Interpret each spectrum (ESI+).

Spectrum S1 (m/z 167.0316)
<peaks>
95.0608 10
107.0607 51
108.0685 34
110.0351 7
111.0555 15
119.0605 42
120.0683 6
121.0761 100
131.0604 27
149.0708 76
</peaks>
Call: Ion formula C6H8NaO4+; adduct and structure open. Another ion of the same compound would help confirm this. Much of the strong signal is not assigned to this ion. It comes off at 6.7 min.

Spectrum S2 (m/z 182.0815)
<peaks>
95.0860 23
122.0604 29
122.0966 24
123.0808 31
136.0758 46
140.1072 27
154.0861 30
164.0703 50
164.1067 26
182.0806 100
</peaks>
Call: Likely formula C9H11NO3 ([M+H]+, ion C9H12NO3+). Estimated probability 0.85. It comes off at 6.7 min.
Peak assignments: 95.0860 = C7H11+ (C2HNO3 lost) | 122.0604 = C7H8NO+ (C2H4O2 lost) | 123.0808 = C8H11O+ (CHNO2 lost) | 136.0758 = C8H10NO+ (CH2O2 lost) | 154.0861 = C8H12NO2+ (CO lost) | 164.0703 = C9H10NO2+ (H2O lost) | 182.0806 = C9H12NO3+ precursor
Chance of each structure for C9H11NO3 [M+H]+: 16% Tyrosine, NC(Cc1ccc(O)cc1)C(=O)O | 3% CC12CCC(O1)C1C(=O)NC(=O)C12 | 81% not listed

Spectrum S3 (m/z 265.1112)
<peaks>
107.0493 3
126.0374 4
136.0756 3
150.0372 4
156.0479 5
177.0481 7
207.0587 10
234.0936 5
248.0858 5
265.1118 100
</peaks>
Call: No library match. Candidate ion formulas, none certain: C12H17N4OS+ 0.84. The first would be C12H16N4OS as [M+H]+. Assuming C12H17N4OS+: fragments: 248.0858 C12H14N3OS+, 207.0587 C10H11N2OS+, 177.0481 C9H9N2S+, 156.0479 C7H10NOS+, 150.0372 C8H8NS+, 136.0756 C8H10NO+, 126.0374 C6H8NS+, 107.0493 C7H7O+. Losses from the precursor: NH3 to 248.0858. It comes off at 6.7 min.

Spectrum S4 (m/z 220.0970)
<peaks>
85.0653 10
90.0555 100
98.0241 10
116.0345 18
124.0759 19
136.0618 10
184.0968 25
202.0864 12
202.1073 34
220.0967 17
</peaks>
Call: Ion formula probably C12H14NO3+. Estimated probability 0.71. It comes off at 6.7 min.
Peak assignments: 85.0653 = C5H9O+ | 90.0555 = C3H8NO2+ | 98.0241 = C4H4NO2+ | 116.0345 = C4H6NO3+ | 124.0759 = C7H10NO+ (C5H4O2 lost) | 202.0864 = C12H12NO2+ (H2O lost) | 220.0967 = C12H14NO3+ precursor

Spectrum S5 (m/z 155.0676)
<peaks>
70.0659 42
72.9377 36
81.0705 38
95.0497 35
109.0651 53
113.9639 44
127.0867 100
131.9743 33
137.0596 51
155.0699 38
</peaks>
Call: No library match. No confident formula. It comes off at 6.7 min.

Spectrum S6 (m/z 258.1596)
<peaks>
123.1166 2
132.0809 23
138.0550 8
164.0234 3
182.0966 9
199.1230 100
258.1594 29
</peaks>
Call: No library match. Candidate ion formulas, none certain: C15H20N3O+ 0.73. The first would be C15H19N3O as [M+H]+. Assuming C15H20N3O+: peaks explained: 199.1230 C13H15N2+, 182.0966 C13H12N+, 132.0809 C9H10N+. It comes off at 6.8 min.

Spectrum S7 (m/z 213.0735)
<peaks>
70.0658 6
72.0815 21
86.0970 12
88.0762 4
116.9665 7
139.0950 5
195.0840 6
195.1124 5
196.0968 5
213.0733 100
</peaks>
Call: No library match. No confident formula. Low-mass fragments fit 70.0658 C4H8N+. It comes off at 6.8 min.

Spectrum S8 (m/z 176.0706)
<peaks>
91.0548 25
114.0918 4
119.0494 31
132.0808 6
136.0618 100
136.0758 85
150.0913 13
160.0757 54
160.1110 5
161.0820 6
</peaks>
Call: Ion formula C10H10NO2+; adduct and structure open. It comes off at 6.8 min.

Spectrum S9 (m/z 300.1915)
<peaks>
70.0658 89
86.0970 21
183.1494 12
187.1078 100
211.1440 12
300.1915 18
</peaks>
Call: Likely formula C14H25N3O4 ([M+H]+, ion C14H26N3O4+). Class: Carboxylic acids and derivatives. Estimated probability 1.00. It comes off at 6.8 min.
Peak assignments: 70.0658 = C4H8N+ | 86.0970 = C5H12N+ | 183.1494 = C10H19N2O+ | 187.1078 = C8H15N2O3+ | 211.1440 = C11H19N2O2+ (C3H7NO2 lost) | 300.1915 = C14H26N3O4+ precursor
Chance of each structure for C14H25N3O4 [M+H]+: 16% Ile-Pro-Ala, CCC(C)C(N)C(=O)N1CCCC1C(=O)NC(C)C(=O)O | 11% Leu-Pro-Ala, CC(C)CC(N)C(=O)N1CCCC1C(=O)NC(C)C(=O)O | 73% not listed

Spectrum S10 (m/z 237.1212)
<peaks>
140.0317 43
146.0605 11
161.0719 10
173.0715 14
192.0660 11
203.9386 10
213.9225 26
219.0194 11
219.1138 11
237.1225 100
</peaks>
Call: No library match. No confident formula. It comes off at 6.8 min.

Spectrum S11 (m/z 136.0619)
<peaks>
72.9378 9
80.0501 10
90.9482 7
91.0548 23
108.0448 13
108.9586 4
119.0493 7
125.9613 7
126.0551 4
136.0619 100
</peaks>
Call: Ion formula probably C5H6N5+. It comes off at 6.8 min.

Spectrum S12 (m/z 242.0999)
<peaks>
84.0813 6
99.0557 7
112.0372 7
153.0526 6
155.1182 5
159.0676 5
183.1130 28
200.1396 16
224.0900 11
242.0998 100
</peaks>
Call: Ion formula C9H17NNaO5+; adduct and structure open. It comes off at 6.9 min.

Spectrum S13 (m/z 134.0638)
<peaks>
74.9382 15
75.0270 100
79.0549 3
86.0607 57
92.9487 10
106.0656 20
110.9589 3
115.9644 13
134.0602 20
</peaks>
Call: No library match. No confident formula. Losses from the precursor: CH4S to 86.0607. Low-mass fragments fit 86.0607 C4H8NO+. It comes off at 6.9 min.

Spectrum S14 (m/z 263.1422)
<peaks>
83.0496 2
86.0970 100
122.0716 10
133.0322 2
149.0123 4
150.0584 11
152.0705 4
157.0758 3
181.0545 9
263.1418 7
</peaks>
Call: [M+H]+ of C11H22N2O3S; probably Leu-met, CSCCC(NC(=O)C(N)CC(C)C)C(=O)O or a near isomer. Class: Carboxylic acids and derivatives. Estimated probability 0.76. It comes off at 6.9 min.
Peak assignments: 86.0970 = C5H12N+ | 150.0584 = C5H12NO2S+ | 263.1418 = C11H23N2O3S+ precursor
Chance of each structure for C11H22N2O3S [M+H]+: 42% Leu-met, CSCCC(NC(=O)C(N)CC(C)C)C(=O)O | 8% H-Ile-Met-OH, CCC(C)C(N)C(=O)NC(CCSC)C(=O)O | 50% not listed

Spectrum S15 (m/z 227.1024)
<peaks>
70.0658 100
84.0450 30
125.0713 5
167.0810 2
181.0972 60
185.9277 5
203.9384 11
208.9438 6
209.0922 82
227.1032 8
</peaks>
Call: [M+H]+ of C10H14N2O4; a weak lead is Cyclo(Pro-Glu), O=C(O)CCC1NC(=O)C2CCCN2C1=O or something close to it. Class: Carboxylic acids and derivatives. Estimated probability 0.58. It comes off at 6.9 min.
Peak assignments: 70.0658 = C4H8N+ | 84.0450 = C4H6NO+ | 125.0713 = C6H9N2O+ | 181.0972 = C9H13N2O2+ (CH2O2 lost) | 209.0922 = C10H13N2O3+ (H2O lost) | 227.1032 = C10H15N2O4+ precursor
Chance of each structure for C10H14N2O4 [M+H]+: 58% Cyclo(Pro-Glu), O=C(O)CCC1NC(=O)C2CCCN2C1=O | 4% PyroGlu-Pro, O=C1CCC(C(=O)N2CCCC2C(=O)O)N1 | 3% O=C(O)C1CCC(=O)N1C(=O)C1CCCN1 | 35% not listed

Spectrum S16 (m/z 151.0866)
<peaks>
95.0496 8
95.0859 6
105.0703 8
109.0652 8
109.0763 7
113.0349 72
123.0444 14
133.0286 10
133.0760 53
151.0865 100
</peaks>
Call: Ion formula C8H11N2O+; adduct and structure open. It comes off at 7.0 min.

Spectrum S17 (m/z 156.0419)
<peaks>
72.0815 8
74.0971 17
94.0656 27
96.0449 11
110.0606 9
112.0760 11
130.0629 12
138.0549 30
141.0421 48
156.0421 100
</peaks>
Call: Ion formula probably C8H7NNaO+. Another ion of the same compound would help confirm this. It comes off at 7.1 min.

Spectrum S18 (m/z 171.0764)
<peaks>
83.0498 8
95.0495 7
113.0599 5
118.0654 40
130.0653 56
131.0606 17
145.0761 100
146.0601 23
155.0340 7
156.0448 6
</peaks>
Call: Ion formula C7H11N2O3+; adduct and structure open. A better scan would help confirm this. Much of the strong signal is not assigned to this ion. It comes off at 7.1 min.

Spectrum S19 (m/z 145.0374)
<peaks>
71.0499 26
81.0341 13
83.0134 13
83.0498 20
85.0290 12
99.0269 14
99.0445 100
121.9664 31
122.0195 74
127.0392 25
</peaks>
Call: Ion formula probably C6H6N2NaO+. Another ion of the same compound would help confirm this. Much of the strong signal is not assigned to this ion. It comes off at 7.1 min.

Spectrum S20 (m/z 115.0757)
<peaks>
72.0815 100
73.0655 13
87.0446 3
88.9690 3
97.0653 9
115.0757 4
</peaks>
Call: Likely formula C6H10O2 ([M+H]+, ion C6H11O2+). Much of the strong signal is not assigned to this ion. It comes off at 7.1 min.

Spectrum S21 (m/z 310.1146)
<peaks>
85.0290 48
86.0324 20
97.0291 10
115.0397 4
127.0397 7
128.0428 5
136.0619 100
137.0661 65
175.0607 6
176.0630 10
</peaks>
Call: [M+H]+ of C12H15N5O5; a weak lead is CC(=O)OC1C(CO)OC(n2cnc3c(N)ncnc32)C1O or something close to it. Class: Purine nucleosides. Estimated probability 0.51. It comes off at 7.1 min.
Peak assignments: 85.0290 = C4H5O2+ | 97.0291 = C5H5O2+ | 115.0397 = C5H7O3+ | 127.0397 = C6H7O3+ | 136.0619 = C5H6N5+ | 175.0607 = C7H11O5+
Chance of each structure for C12H15N5O5 [M+H]+: 17% CC(=O)OC1C(O)C(CO)OC1n1cnc2c(N)ncnc21 | 14% CC(=O)OC1C(CO)OC(n2cnc3c(N)ncnc32)C1O | 69% not listed

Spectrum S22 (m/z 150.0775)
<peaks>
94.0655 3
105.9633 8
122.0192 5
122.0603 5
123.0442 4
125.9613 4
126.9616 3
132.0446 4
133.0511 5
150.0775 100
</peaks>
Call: Ion formula probably C6H8N5+. A better scan would help confirm this. It comes off at 7.1 min.

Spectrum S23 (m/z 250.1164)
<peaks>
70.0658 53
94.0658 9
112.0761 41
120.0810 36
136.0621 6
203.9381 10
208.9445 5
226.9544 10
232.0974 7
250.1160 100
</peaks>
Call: Likely formula C10H17N3O3 ([M+Na]+, ion C10H17N3NaO3+). Class: Carboxylic acids and derivatives. Another ion of the same compound would help confirm this. Estimated probability 0.84. It comes off at 7.2 min.
Peak assignments: 70.0658 = C4H8N+ | 94.0658 = C6H8N+ | 112.0761 = C6H10NO+ | 120.0810 = C8H10N+ | 250.1160 = C10H17N3NaO3+ precursor

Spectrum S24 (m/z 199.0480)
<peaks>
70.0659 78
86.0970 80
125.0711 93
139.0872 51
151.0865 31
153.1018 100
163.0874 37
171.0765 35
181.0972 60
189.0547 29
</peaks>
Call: Ion formula probably C6H12KN2O3+. Another ion of the same compound would help confirm this. It comes off at 7.2 min.

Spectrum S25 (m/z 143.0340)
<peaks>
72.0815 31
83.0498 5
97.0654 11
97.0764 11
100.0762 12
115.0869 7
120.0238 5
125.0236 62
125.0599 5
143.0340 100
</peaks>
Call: Likely formula C6H6O4 ([M+H]+, ion C6H7O4+). It comes off at 7.2 min.

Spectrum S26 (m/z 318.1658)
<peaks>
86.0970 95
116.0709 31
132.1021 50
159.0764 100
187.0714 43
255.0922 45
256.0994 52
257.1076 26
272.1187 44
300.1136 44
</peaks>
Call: Ion formula probably C13H24N3O6+. Estimated probability 0.84. It comes off at 7.2 min.
Peak assignments: 86.0970 = C5H12N+ | 116.0709 = C5H10NO2+ | 132.1021 = C6H14NO2+ | 159.0764 = C6H11N2O3+ | 187.0714 = C7H11N2O4+
Chance of each structure for C13H23N3O6 [M+H]+: 17% Gly-Glu-Leu, CC(C)CC(NC(=O)C(CCC(=O)O)NC(=O)CN)C(=O)O | 9% Asp-Ala-Ile, CCC(C)C(NC(=O)C(C)NC(=O)C(N)CC(=O)O)C(=O)O | 5% Asp-Ala-Leu, CC(C)CC(NC(=O)C(C)NC(=O)C(N)CC(=O)O)C(=O)O | 5% Ala-Asp-Ile, CCC(C)C(NC(=O)C(CC(=O)O)NC(=O)C(C)N)C(=O)O | 5% Gly-Glu-Ile, CCC(C)C(NC(=O)C(CCC(=O)O)NC(=O)CN)C(=O)O | 59% not listed

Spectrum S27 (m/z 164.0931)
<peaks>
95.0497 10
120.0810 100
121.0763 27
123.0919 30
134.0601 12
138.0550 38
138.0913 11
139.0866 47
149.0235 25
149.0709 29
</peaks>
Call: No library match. No confident formula. Low-mass fragments fit 123.0919 C7H11N2+, 121.0763 C7H9N2+, 120.0810 C8H10N+, 95.0497 C6H7O+. It comes off at 7.3 min.

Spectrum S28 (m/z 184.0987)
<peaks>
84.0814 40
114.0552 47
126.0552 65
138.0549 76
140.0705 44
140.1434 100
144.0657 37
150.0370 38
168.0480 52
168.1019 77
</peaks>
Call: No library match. No confident formula. Low-mass fragments fit 144.0657 C6H10NO3+, 140.0705 C7H10NO2+, 138.0549 C7H8NO2+, 126.0552 C6H8NO2+, 114.0552 C5H8NO2+, 84.0814 C5H10N+. It comes off at 7.3 min.

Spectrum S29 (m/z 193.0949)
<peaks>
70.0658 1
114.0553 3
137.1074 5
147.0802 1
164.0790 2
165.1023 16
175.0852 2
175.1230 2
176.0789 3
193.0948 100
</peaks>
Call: Ion formula C8H14N2NaO2+; adduct and structure open. Another ion of the same compound would help confirm this. It comes off at 7.3 min.

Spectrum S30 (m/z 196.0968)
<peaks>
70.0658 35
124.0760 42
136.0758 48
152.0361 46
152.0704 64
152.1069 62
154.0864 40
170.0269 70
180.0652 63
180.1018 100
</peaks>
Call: Likely formula C10H13NO3 ([M+H]+, ion C10H14NO3+). Estimated probability 0.75. It comes off at 7.3 min.
Peak assignments: 70.0658 = C4H8N+ | 124.0760 = C7H10NO+ (C3H4O2 lost) | 136.0758 = C8H10NO+ (C2H4O2 lost) | 152.0704 = C8H10NO2+ (C2H4O lost) | 152.1069 = C9H14NO+ (CO2 lost) | 154.0864 = C8H12NO2+ (C2H2O lost) | 180.0652 = C9H10NO3+ (CH4 lost)

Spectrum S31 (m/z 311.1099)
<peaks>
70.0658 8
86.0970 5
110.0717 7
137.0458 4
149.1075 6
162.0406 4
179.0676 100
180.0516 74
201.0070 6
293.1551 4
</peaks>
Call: Likely formula C11H14N6O5 ([M+H]+, ion C11H15N6O5+). Estimated probability 0.86. It comes off at 7.3 min.
Peak assignments: 70.0658 = C4H8N+ | 86.0970 = C5H12N+ | 110.0717 = C5H8N3+ | 149.1075 = C9H13N2+ | 179.0676 = C6H7N6O+ | 180.0516 = C6H6N5O2+

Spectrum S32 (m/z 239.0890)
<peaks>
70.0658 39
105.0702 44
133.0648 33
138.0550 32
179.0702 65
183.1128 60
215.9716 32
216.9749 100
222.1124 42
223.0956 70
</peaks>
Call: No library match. No confident formula. Low-mass fragments fit 70.0658 C4H8N+. It comes off at 7.3 min.

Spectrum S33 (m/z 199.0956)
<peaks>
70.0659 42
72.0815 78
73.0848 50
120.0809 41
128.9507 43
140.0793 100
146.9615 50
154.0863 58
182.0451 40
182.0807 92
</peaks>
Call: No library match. No confident formula. Low-mass fragments fit 154.0863 C8H12NO2+, 120.0809 C8H10N+. It comes off at 7.3 min.

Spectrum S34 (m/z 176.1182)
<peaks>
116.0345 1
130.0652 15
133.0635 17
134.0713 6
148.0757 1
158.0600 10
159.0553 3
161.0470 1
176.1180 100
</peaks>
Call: Likely formula C10H13N3 ([M+H]+, ion C10H14N3+). Estimated probability 0.78. It comes off at 7.4 min.
Peak assignments: 130.0652 = C9H8N+ (CH6N2 lost) | 133.0635 = C7H7N3+• | 134.0713 = C7H8N3+ (C3H6 lost) | 176.1180 = C10H14N3+ precursor

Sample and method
Source given for the study: Streptomyces
Mass spectrometer: Q Exactive
Study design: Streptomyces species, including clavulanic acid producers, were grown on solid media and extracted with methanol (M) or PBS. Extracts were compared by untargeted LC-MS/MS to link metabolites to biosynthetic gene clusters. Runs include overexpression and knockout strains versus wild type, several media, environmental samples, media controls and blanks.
Extract: methanol
Genotype: wild type
Medium: MYM
Title: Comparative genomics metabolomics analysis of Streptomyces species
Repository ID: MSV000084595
